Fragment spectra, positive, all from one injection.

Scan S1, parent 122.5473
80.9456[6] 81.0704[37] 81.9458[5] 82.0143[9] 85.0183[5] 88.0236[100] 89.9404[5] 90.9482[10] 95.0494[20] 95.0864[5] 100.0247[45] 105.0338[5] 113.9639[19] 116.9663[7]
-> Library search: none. Formula: undetermined. Retention 5.8 min.

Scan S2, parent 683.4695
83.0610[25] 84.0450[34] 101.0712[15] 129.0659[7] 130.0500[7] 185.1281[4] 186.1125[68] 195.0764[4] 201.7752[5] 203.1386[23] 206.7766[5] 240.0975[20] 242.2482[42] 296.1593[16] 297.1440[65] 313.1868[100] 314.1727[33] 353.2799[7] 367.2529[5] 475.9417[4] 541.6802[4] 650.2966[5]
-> Ion formula probably C34H63N6O8+. Retention 5.6 min.
Assigned peaks: 83.0610 C4H7N2+ | 84.0450 C4H6NO+ | 101.0712 C4H9N2O+ | 129.0659 C5H9N2O2+ | 130.0500 C5H8NO3+ | 185.1281 C9H17N2O2+ | 186.1125 C9H16NO3+ | 195.0764 C9H11N2O3+ | 203.1386 C9H19N2O3+ | 240.0975 C10H14N3O4+ | 242.2482 C15H32NO+ | 353.2799 C20H37N2O3+

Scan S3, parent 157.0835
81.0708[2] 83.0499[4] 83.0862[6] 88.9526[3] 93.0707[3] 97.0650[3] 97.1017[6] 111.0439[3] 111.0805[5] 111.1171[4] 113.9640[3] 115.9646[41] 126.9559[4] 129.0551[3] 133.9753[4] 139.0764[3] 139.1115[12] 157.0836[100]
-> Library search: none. Formula: undetermined. By mass alone: 111.0439 C6H7O2+. Retention 5.6 min.

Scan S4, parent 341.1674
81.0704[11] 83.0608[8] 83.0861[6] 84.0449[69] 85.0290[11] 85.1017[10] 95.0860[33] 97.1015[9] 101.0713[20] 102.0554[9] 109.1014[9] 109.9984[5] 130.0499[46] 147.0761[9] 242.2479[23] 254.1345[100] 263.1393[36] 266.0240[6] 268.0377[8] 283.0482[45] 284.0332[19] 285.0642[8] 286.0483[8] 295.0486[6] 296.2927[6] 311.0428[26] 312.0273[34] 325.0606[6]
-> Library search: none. Formula: undetermined. By mass alone: 130.0499 C5H8NO3+, 109.1014 C8H13+, 102.0554 C4H8NO2+, 101.0713 C4H9N2O+, 97.1015 C7H13+, 95.0860 C7H11+, 85.1017 C6H13+, 85.0290 C4H5O2+, 84.0449 C4H6NO+, 83.0861 C6H11+, 83.0608 C4H7N2+, 81.0704 C6H9+. Often a marker: 84.0449 (glutamate or glutamine fragment); isomers are possible. Retention 5.7 min.

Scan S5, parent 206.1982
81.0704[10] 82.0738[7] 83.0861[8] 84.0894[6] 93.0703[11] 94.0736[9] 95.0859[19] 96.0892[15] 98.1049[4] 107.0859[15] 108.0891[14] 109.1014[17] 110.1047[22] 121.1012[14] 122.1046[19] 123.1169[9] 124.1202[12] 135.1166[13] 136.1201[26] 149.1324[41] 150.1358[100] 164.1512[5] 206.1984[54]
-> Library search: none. Formula: undetermined. Losses from the precursor: C4H8 to 150.1358. Retention 5.9 min.

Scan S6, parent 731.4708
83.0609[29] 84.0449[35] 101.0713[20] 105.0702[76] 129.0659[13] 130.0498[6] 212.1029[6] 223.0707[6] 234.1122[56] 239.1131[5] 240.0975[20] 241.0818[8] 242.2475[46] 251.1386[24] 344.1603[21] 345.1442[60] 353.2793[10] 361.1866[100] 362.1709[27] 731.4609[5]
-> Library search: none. Formula: undetermined. By mass alone: 130.0498 C5H8NO3+, 129.0659 C5H9N2O2+, 105.0702 C8H9+, 101.0713 C4H9N2O+, 84.0449 C4H6NO+, 83.0609 C4H7N2+. Often a marker: 84.0449 (glutamate or glutamine fragment); isomers are possible. Retention 5.7 min.

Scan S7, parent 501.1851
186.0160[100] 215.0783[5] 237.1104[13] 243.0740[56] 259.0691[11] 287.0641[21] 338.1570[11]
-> Ion formula probably C23H30N2NaO9+. Retention 5.6 min.
Chance of each structure for C23H30N2O9 [M+Na]+: CCCC(=O)OC1C(C)OC(=O)C(NC(=O)c2cccc(NC=O)c2O)C(C)OC(=O)C1CC (10%) | CC(C)CC(=O)OC1C(C)OC(=O)C(NC(=O)c2cccc(NC=O)c2O)C(C)OC(=O)C1C (8%) | Antimycin A6a, CCC1C(=O)OC(C)C(NC(=O)c2cccc(NC=O)c2O)C(=O)OC(C)C1OC(=O)C(C)C (6%) | CCCCC1C(=O)OC(C)C(NC(=O)c2cccc(NC=O)c2O)C(=O)OC(C)C1OC(C)=O (5%) | CCC1C(=O)OC(C)C(NC(=O)c2cccc(NC=O)c2O)C(=O)OC(C)C1CCCC(=O)O (4%) | something else (67%)
Assigned peaks: 186.0160 C8H5NNaO3+ | 237.1104 C11H18NaO4+ | 243.0740 C11H12N2NaO3+ | 259.0691 C11H12N2NaO4+ | 287.0641 C12H12N2NaO5+ | 338.1570 C15H25NNaO6+

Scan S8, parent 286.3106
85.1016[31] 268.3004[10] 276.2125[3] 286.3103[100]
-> Likely formula C18H39NO ([M+H]+, ion C18H40NO+). Retention 5.7 min.
Chance of each structure for C18H39NO [M+H]+: 2-(ethylamino)hexadecan-1-ol, CCCCCCCCCCCCCCC(CO)NCC (12%) | something else (88%)
Assigned peaks: 85.1016 C6H13+ | 268.3004 C18H38N+ (H2O lost) | 286.3103 C18H40NO+ (precursor)

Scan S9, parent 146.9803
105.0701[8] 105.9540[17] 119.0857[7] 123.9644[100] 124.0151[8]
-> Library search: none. Formula: undetermined. Retention 5.9 min.

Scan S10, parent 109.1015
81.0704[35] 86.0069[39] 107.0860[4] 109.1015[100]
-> Composition C8H13+; not identified further. Retention 5.9 min.

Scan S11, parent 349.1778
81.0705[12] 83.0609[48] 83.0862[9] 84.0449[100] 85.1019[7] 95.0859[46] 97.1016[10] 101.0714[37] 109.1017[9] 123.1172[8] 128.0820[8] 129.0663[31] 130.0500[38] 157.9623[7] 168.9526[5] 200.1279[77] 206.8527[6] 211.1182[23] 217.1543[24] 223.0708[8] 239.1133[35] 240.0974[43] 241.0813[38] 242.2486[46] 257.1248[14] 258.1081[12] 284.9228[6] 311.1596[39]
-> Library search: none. Formula: undetermined. By mass alone: 130.0500 C5H8NO3+, 129.0663 C5H9N2O2+, 128.0820 C5H10N3O+, 123.1172 C9H15+, 109.1017 C8H13+, 101.0714 C4H9N2O+, 97.1016 C7H13+, 95.0859 C7H11+, 85.1019 C6H13+, 84.0449 C4H6NO+, 83.0862 C6H11+, 83.0609 C4H7N2+, 81.0705 C6H9+. Often a marker: 84.0449 (glutamate or glutamine fragment); isomers are possible. Retention 5.7 min.

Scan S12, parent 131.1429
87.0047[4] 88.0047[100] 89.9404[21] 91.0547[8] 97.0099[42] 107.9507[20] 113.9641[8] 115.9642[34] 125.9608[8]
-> Ion formula probably C8H19O+. Some main peaks are unassigned, so the spectrum may be mixed. Retention 5.6 min.

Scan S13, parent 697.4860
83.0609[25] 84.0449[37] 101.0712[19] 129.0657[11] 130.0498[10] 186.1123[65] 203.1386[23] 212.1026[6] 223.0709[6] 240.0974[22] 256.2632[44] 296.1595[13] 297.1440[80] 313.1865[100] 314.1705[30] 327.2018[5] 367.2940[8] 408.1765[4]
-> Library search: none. Formula: undetermined. By mass alone: 130.0498 C5H8NO3+, 129.0657 C5H9N2O2+, 101.0712 C4H9N2O+, 84.0449 C4H6NO+, 83.0609 C4H7N2+. Often a marker: 84.0449 (glutamate or glutamine fragment); isomers are possible. Retention 5.8 min.

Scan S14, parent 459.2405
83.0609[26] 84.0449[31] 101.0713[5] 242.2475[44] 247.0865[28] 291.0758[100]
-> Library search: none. Formula: undetermined. By mass alone: 84.0449 C4H6NO+, 83.0609 C4H7N2+. Often a marker: 84.0449 (glutamate or glutamine fragment); isomers are possible. Retention 5.8 min.

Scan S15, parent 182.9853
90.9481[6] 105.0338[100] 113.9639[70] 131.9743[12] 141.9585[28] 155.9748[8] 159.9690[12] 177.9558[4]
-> Reads as inorganic or metal-containing ion. Retention 5.7 min.

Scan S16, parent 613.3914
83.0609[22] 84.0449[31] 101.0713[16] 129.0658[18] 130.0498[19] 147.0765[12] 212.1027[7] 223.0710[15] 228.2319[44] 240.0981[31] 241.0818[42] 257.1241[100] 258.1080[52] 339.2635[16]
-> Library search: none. Tentative formulas, best first: C29H53N6O8+, score 0.22. By mass alone: 147.0765 C5H11N2O3+, 130.0498 C5H8NO3+, 129.0658 C5H9N2O2+, 101.0713 C4H9N2O+, 84.0449 C4H6NO+, 83.0609 C4H7N2+. Often a marker: 84.0449 (glutamate or glutamine fragment); isomers are possible. Retention 5.6 min.

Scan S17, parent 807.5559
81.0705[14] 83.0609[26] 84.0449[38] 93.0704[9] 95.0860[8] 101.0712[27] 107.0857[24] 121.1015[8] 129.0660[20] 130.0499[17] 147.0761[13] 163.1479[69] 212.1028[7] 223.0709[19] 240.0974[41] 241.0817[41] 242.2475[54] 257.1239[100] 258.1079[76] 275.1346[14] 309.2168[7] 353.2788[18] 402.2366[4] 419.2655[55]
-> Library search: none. Formula: undetermined. By mass alone: 163.1479 C12H19+, 147.0761 C5H11N2O3+, 130.0499 C5H8NO3+, 129.0660 C5H9N2O2+, 121.1015 C9H13+, 107.0857 C8H11+, 101.0712 C4H9N2O+, 95.0860 C7H11+, 93.0704 C7H9+, 84.0449 C4H6NO+, 83.0609 C4H7N2+, 81.0705 C6H9+. Often a marker: 84.0449 (glutamate or glutamine fragment); isomers are possible. Retention 5.8 min.

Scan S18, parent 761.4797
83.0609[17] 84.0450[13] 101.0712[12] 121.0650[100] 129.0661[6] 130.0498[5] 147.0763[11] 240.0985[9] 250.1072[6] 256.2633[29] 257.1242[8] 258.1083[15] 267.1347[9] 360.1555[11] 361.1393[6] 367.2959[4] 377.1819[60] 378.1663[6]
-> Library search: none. Formula: undetermined. By mass alone: 147.0763 C5H11N2O3+, 130.0498 C5H8NO3+, 129.0661 C5H9N2O2+, 121.0650 C8H9O+, 101.0712 C4H9N2O+, 84.0450 C4H6NO+, 83.0609 C4H7N2+. Retention 5.6 min.

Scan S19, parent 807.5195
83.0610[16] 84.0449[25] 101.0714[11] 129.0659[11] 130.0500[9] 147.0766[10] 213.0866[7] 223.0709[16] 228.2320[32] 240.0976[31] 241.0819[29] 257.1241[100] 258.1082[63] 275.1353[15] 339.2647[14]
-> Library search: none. Formula: undetermined. By mass alone: 147.0766 C5H11N2O3+, 130.0500 C5H8NO3+, 129.0659 C5H9N2O2+, 101.0714 C4H9N2O+, 84.0449 C4H6NO+, 83.0610 C4H7N2+. Often a marker: 84.0449 (glutamate or glutamine fragment); isomers are possible. Retention 5.6 min.

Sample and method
Species: Streptomyces albus
Acquired on: Q Exactive
Preparation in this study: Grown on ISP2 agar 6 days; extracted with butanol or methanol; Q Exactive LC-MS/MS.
Strain: J1074
Medium: ISP2 agar
Time: 6 days
Dataset: Streptomyces albus J1074
